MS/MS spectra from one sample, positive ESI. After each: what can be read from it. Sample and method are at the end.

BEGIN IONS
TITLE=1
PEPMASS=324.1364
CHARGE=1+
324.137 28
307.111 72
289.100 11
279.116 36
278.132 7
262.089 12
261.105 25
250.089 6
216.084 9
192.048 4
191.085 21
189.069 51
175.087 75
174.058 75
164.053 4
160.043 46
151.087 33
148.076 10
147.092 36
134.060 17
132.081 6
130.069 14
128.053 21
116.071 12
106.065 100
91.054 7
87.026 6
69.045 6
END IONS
Peaks explained: 175.087 C10H11N2O+, 174.058 C7H12NO2S+, 106.065 C7H8N+. [M+H]+ of C15H21N3O3S, probably CC1(C)SC(CNC(=O)C(N)c2ccccc2)NC1C(=O)O. Class: Carboxylic acids and derivatives. Retention time: 163 s.
Chance of each structure for C15H21N3O3S [M+H]+: CC1(C)SC(CNC(=O)C(N)c2ccccc2)NC1C(=O)O (71%); none of these (29%)

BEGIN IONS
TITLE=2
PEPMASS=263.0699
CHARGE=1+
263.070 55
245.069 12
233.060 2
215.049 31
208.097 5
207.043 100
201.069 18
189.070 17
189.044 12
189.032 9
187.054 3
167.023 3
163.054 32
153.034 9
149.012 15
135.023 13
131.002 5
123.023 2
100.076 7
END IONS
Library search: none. Ranked ion formulas (unconfirmed): C17H11O3+ 0.14. Neutral losses: C2H2O3 to 189.070. By mass alone: 163.054 C13H7+, 100.076 C5H10NO+. Retention time: 157 s.

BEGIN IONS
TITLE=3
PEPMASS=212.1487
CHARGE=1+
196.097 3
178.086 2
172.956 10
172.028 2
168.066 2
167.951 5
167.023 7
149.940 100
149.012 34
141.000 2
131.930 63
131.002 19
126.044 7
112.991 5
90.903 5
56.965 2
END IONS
Composition C8H22NO5+; not identified further. This ion alone may not settle the call. Much of the strong signal is not assigned to this ion. Retention time: 146 s.

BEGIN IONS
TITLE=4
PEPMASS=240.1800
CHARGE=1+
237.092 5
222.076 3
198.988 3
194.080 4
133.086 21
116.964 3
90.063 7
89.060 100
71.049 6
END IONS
Tentative composition C10H26NO5+. Retention time: 154 s.
Chance of each structure for C10H22O5 [M+NH4]+: 3,6,9,12-Tetraoxatetradecan-1-ol, CCOCCOCCOCCOCCO (48%); none of these (52%)

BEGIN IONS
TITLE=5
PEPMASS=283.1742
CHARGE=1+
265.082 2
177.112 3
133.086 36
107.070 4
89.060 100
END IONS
Fragments: 133.086 C6H13O3+, 89.060 C4H9O2+. [M+H]+ of C12H26O7, probably Hexaethylene glycol, OCCOCCOCCOCCOCCOCCO. Class: Organooxygen compounds. Retention time: 166 s.
Chance of each structure for C12H26O7 [M+H]+: Hexaethylene glycol, OCCOCCOCCOCCOCCOCCO (83%); none of these (17%)

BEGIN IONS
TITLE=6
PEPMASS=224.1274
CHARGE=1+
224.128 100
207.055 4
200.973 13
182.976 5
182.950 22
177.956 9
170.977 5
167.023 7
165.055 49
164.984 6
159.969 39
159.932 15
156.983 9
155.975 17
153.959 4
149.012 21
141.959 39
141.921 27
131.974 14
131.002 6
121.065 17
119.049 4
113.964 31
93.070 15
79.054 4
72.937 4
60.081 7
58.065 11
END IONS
Tentative composition C12H18NO3+. A better scan would help confirm this. Much of the strong signal is not assigned to this ion. Retention time: 143 s.

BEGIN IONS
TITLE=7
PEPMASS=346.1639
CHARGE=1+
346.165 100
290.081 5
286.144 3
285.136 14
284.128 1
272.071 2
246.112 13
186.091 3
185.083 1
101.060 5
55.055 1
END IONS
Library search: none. Formula: undetermined. Neutral losses: C2H4O2 to 286.144. By mass alone: 101.060 C5H9O2+, 55.055 C4H7+. Retention time: 153 s.

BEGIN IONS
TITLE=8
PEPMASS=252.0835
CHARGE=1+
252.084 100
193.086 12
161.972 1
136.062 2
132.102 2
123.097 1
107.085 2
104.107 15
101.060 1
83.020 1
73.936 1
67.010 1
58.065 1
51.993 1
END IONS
Composition C10H15NNaO5+; not identified further. This ion alone may not settle the call. Retention time: 151 s.

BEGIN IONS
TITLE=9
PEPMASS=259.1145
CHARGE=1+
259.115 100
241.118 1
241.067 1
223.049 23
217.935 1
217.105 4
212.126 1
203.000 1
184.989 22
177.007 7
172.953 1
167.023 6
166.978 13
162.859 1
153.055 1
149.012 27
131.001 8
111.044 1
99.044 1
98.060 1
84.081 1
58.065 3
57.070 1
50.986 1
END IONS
Tentative composition C10H20NaO6+. This ion alone may not settle the call. Retention time: 151 s.

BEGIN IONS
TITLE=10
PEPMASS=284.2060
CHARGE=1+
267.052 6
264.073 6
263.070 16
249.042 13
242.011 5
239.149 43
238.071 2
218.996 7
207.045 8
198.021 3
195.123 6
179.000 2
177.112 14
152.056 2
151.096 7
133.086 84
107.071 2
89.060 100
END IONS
Ion C12H30NO6+, likely [M+NH4]+ of C12H26O6; structure open. Class: Organooxygen compounds. A better scan would help confirm this. Retention time: 155 s.
Chance of each structure for C12H26O6 [M+NH4]+: 3,6,9,12,15-Pentaoxaheptadecan-1-ol, CCOCCOCCOCCOCCOCCO (33%); none of these (67%)

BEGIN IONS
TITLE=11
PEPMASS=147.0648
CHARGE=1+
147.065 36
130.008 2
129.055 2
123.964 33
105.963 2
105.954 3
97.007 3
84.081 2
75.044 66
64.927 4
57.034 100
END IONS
Fragment formulas: 75.044 C3H7O2+, 57.034 C3H5O+. Ion C6H11O4+, likely [M+H]+ of C6H10O4; structure open. Retention time: 147 s.
Chance of each structure for C6H10O4 [M+H]+: 2-oxopropyl 2-hydroxypropanoate, CC(=O)COC(=O)C(C)O (5%); propanoyl propaneperoxoate, CCC(=O)OOC(=O)CC (4%); 3-oxopropyl 3-hydroxypropanoate, O=CCCOC(=O)CCO (4%); 3-oxopropyl 2-hydroxypropanoate, CC(O)C(=O)OCCC=O (3%); none of these (84%)

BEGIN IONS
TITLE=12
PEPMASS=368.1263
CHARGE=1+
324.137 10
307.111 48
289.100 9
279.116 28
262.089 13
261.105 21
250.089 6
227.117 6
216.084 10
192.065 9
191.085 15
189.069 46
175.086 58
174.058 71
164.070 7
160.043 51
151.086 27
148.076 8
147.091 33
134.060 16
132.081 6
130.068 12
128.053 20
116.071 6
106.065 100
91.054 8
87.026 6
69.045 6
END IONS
Fragment formulas: 175.086 C10H11N2O+, 174.058 C7H12NO2S+, 160.043 C6H10NO2S+, 106.065 C7H8N+. Tentatively CC1(C)SC(C(NC(=O)C(N)c2ccccc2)C(=O)O)NC1C(=O)O or a related isomer (C16H21N3O5S, [M+H]+). Class: Carboxylic acids and derivatives. Retention time: 163 s.
Chance of each structure for C16H21N3O5S [M+H]+: CC1(C)SC(C(NC(=O)C(N)c2ccccc2)C(=O)O)NC1C(=O)O (60%); none of these (40%)

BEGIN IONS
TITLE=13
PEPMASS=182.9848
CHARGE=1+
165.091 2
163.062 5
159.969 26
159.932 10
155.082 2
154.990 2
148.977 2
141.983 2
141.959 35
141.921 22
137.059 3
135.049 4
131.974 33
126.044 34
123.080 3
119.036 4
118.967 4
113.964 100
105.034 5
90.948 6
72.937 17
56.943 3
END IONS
Reads as inorganic or metal-containing ion. Retention time: 153 s.

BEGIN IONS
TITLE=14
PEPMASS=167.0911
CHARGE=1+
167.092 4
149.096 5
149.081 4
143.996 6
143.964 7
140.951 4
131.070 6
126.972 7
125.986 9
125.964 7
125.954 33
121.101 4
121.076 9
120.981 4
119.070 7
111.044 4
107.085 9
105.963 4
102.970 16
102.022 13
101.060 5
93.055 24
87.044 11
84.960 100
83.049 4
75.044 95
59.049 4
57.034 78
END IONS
Ion C6H15O5+, likely [M+H]+ of C6H14O5; structure open. Retention time: 166 s.
Chance of each structure for C6H14O5 [M+H]+: Diglycerol, OCC(O)COCC(O)CO (41%); 2-(2,3-dihydroxypropoxy)propane-1,3-diol, OCC(O)COC(CO)CO (4%); 2-(1,3-dihydroxypropan-2-yloxy)propane-1,3-diol, OCC(CO)OC(CO)CO (3%); none of these (52%)

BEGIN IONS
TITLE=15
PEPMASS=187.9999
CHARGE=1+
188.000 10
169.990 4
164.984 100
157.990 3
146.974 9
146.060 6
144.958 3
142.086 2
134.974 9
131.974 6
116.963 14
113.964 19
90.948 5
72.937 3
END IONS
Reads as inorganic or metal-containing ion. Retention time: 145 s.

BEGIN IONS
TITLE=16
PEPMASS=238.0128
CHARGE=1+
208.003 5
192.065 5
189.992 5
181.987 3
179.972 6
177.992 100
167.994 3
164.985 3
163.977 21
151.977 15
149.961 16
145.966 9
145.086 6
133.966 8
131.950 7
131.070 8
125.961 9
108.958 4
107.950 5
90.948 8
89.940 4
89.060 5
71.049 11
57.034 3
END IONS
Reads as inorganic or metal-containing ion. Retention time: 158 s.

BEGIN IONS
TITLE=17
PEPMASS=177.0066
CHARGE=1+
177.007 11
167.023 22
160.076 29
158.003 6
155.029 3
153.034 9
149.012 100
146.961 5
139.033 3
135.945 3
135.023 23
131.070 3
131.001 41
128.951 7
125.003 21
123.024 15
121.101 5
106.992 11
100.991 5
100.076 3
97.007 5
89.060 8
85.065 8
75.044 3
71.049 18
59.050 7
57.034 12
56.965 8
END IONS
Reads as calcium adduct ion (CaC5H8NO2Na+). Retention time: 146 s.

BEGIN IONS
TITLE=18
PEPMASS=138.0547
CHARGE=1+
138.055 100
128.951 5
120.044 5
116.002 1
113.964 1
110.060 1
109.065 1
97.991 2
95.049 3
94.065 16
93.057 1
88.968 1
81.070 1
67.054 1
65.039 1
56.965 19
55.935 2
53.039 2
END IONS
Composition C7H8NO2+; not identified further. Retention time: 154 s.

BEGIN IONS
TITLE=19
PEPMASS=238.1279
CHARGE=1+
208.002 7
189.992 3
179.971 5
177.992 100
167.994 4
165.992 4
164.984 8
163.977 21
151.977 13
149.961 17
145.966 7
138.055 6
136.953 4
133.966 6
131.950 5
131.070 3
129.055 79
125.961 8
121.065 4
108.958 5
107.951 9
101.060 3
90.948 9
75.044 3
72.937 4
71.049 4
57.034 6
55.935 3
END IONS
Tentative composition C9H20NO6+. This ion alone may not settle the call. Much of the strong signal is not assigned to this ion. Retention time: 148 s.

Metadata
Species: Ceratotherium simum
MS platform: Q Exactive
Preparation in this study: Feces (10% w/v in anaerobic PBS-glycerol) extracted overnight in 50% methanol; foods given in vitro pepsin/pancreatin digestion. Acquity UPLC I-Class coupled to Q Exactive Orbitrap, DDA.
Method: LC-MS/MS, Q Exactive, DDA
Extract: 50% methanol
Material: feces
Study: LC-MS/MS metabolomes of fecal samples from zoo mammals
